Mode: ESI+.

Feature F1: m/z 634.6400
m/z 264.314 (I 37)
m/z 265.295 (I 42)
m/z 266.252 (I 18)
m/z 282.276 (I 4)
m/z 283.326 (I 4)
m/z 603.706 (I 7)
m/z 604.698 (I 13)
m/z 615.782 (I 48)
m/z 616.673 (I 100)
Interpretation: Best ion formula, uncertain: C42H82NO2+. The selected precursor is its M+2 isotope peak. tR 25.4 min.

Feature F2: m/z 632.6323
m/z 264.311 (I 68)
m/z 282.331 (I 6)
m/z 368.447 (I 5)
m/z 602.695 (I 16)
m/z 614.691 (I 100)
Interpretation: Reads as inorganic or metal-containing ion. (p = 0.80). tR 25.4 min.

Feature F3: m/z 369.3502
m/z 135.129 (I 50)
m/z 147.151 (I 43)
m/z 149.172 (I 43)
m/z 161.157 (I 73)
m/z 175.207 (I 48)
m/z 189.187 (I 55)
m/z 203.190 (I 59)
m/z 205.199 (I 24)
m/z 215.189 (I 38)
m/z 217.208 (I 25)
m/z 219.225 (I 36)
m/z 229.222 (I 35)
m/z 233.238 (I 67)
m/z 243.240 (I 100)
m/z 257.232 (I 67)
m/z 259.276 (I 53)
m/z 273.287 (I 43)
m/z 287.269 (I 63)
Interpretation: The ion is C27H45+. A better scan would help confirm this. Some main peaks are unassigned, so the spectrum may be mixed. tR 25.5 min.

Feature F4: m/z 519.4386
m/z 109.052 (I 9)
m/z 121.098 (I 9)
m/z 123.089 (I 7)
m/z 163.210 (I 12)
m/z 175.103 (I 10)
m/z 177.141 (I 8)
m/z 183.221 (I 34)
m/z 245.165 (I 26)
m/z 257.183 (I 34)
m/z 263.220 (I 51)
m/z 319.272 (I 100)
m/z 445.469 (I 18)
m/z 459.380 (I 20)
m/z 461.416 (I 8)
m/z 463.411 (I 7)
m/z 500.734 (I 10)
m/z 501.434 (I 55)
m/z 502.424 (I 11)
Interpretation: The ion is C33H59O4+. A better scan would help confirm this. tR 25.5 min.

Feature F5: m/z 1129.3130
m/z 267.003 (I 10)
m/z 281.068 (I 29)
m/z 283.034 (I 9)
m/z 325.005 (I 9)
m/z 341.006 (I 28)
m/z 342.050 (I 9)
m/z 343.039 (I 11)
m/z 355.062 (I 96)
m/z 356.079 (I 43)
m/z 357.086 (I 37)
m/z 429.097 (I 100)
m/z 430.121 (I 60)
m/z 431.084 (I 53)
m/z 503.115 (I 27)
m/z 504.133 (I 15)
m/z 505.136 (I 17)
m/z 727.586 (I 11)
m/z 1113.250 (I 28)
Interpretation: Reads as siloxane background ion. A better scan would help confirm this. (p = 0.93). tR 25.5 min.

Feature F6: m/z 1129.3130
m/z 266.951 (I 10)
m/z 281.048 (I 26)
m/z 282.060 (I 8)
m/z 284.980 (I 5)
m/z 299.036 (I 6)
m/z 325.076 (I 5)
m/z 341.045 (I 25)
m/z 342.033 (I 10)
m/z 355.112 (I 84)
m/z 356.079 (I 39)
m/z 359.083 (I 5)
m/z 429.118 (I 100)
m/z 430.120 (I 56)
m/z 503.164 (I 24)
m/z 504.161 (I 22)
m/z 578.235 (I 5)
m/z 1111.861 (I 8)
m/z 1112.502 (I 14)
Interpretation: Reads as siloxane background ion. A better scan would help confirm this. (p = 0.93). tR 25.5 min.

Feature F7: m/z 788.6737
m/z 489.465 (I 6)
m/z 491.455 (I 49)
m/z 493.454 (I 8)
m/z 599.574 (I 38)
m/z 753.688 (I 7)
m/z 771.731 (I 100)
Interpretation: Best ion formula, uncertain: C49H90NO6+. A better scan would help confirm this. Some main peaks are unassigned, so the spectrum may be mixed. tR 25.6 min.

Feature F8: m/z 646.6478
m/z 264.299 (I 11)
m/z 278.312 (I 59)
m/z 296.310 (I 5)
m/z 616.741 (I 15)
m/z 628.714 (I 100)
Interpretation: The ion is C43H84NO2+. A better scan would help confirm this. Some main peaks are unassigned, so the spectrum may be mixed. tR 25.6 min.

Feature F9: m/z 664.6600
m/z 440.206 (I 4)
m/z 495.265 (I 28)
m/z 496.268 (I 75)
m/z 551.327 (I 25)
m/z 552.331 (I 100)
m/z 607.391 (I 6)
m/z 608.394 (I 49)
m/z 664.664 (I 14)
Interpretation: Best ion formula, uncertain: C43H86NO3+. Some main peaks are unassigned, so the spectrum may be mixed. tR 25.6 min.

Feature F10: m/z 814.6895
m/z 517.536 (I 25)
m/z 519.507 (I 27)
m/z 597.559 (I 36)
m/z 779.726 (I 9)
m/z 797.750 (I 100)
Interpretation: Best ion formula, uncertain: C51H92NO6+. A better scan would help confirm this. Some main peaks are unassigned, so the spectrum may be mixed. tR 25.7 min.

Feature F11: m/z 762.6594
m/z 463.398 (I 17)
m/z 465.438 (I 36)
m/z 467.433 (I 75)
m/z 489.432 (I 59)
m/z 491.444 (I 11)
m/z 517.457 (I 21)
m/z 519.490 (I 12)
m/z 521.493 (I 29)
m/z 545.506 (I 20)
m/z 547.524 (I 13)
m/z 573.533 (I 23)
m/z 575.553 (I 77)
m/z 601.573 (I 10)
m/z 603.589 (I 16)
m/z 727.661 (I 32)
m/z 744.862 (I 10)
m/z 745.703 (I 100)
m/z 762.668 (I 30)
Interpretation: The ion is C47H88NO6+. A better scan would help confirm this. tR 25.7 min.

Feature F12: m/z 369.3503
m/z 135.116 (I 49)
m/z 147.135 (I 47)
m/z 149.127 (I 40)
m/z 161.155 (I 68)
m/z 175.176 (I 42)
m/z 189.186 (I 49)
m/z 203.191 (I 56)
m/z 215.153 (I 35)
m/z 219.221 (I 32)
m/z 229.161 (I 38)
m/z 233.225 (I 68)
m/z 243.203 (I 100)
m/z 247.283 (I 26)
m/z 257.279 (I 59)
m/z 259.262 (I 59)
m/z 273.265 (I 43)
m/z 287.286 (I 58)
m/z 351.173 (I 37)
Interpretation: Best ion formula, uncertain: C27H45+. A better scan would help confirm this. Some main peaks are unassigned, so the spectrum may be mixed. tR 25.8 min.

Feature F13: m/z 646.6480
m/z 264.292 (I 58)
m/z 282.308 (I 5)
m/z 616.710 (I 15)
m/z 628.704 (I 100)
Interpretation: The ion is C43H84NO2+. A better scan would help confirm this. Some main peaks are unassigned, so the spectrum may be mixed. tR 25.8 min.

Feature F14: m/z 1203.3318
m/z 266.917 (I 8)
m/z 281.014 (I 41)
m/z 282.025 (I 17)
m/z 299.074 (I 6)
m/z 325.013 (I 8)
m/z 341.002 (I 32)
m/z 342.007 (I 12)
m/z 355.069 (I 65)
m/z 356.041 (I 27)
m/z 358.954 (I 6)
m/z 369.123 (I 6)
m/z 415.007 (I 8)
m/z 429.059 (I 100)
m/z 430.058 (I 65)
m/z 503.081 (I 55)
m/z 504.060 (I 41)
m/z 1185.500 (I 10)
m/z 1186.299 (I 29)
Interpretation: Reads as siloxane background ion. A better scan would help confirm this. (p = 0.93). tR 25.9 min.

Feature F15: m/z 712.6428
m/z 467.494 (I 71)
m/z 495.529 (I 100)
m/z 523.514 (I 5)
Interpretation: Best ion formula, uncertain: C43H86NO6+. A better scan would help confirm this. Some main peaks are unassigned, so the spectrum may be mixed. tR 25.9 min.

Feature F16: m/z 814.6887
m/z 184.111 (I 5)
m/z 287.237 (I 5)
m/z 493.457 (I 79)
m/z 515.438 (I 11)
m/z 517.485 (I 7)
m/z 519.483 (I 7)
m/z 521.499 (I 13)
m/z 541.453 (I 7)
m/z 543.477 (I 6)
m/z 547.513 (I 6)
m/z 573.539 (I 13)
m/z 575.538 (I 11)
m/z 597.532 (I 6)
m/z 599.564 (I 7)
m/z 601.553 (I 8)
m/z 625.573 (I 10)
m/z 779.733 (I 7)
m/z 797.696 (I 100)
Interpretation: Best ion formula, uncertain: C51H92NO6+. tR 26.0 min.

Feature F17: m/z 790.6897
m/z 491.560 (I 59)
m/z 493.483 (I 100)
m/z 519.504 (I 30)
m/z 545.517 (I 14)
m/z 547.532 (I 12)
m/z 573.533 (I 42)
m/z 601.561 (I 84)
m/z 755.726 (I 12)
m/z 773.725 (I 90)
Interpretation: The ion is C49H92NO6+. Likely class: Glycerolipids. A better scan would help confirm this. (p = 0.98). tR 26.1 min.
Assigned peaks: 545.517: C36H67NO2+•

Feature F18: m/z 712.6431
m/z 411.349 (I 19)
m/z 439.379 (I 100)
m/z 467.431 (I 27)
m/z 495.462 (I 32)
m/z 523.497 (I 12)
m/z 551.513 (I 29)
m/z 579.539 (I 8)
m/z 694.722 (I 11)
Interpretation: The ion is C43H86NO6+. tR 26.1 min.

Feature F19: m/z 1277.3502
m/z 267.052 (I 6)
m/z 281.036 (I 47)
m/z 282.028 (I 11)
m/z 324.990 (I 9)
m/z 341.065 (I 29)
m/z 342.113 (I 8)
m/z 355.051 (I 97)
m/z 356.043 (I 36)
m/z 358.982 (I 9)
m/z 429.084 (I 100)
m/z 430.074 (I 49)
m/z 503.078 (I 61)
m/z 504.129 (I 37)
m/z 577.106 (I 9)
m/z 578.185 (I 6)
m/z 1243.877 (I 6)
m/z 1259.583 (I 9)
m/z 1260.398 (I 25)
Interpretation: Reads as siloxane background ion. A better scan would help confirm this. (p = 0.93). tR 26.2 min.

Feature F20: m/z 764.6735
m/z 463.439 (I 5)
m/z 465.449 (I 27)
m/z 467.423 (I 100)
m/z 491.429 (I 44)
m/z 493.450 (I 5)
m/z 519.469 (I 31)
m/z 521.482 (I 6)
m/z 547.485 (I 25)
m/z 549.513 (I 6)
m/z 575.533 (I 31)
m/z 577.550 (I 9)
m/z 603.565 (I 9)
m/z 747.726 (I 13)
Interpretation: Best ion formula, uncertain: C47H90NO6+. tR 26.2 min.

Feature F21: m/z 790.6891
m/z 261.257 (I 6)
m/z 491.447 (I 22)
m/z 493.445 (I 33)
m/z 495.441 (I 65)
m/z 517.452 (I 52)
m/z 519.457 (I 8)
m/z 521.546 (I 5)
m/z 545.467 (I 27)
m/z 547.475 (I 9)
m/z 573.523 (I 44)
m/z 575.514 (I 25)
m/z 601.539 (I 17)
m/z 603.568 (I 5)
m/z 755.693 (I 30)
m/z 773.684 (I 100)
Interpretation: The ion is C49H92NO6+. Likely class: Glycerolipids. A better scan would help confirm this. (p = 0.98). tR 26.3 min.
Assigned peaks: 261.257: C19H33+; 491.447: C32H59O3+; 495.441: C31H59O4+; 573.523: C38H69O3+; 601.539: C36H73O6+; 603.568: C40H75O3+; 773.684: C49H91NO5+•

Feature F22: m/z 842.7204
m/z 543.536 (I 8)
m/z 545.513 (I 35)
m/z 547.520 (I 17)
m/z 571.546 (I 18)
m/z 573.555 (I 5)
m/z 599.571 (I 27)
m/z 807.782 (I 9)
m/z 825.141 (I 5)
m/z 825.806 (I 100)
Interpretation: The ion is C53H96NO6+. A better scan would help confirm this. Some main peaks are unassigned, so the spectrum may be mixed. tR 26.3 min.

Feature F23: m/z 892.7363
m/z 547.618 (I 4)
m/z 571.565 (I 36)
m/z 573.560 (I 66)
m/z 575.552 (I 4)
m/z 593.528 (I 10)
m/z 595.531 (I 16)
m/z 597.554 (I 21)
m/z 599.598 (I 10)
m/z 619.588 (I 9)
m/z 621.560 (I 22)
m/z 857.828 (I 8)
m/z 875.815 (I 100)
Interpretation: Best ion formula, uncertain: C57H98NO6+. Likely class: Glycerolipids. (p = 0.82). tR 26.3 min.
Assigned peaks: 547.618: C39H79+; 571.565: C36H75O4+; 573.560: C39H73O2+; 575.552: C42H71+; 593.528: C41H69O2+; 595.531: C40H69NO2+•; 621.560: C43H73O2+

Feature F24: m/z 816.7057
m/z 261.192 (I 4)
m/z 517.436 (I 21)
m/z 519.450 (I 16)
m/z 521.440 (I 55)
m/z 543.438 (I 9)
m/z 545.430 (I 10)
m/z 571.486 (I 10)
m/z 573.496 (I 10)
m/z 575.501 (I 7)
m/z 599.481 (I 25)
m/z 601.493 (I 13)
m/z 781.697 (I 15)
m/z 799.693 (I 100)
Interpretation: The ion is C51H94NO6+. Some main peaks are unassigned, so the spectrum may be mixed. tR 26.4 min.

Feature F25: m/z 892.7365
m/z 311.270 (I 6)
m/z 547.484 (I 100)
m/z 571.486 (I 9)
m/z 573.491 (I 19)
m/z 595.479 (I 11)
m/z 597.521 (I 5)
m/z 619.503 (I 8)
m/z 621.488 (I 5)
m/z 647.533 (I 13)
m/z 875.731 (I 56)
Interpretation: Best ion formula, uncertain: C57H98NO6+. Likely class: Glycerolipids. (p = 0.85). tR 26.4 min.
Assigned peaks: 547.484: C39H63O+; 571.486: C41H63O+; 573.491: C40H63NO+•; 595.479: C35H65NO6+•; 597.521: C40H69O3+; 621.488: C41H65O4+; 875.731: C57H97NO5+•

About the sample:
Acquired on: LTQ Velos ETD
Run type: pooled QC
Method: LC-MS/MS lipidomics, positive mode
Data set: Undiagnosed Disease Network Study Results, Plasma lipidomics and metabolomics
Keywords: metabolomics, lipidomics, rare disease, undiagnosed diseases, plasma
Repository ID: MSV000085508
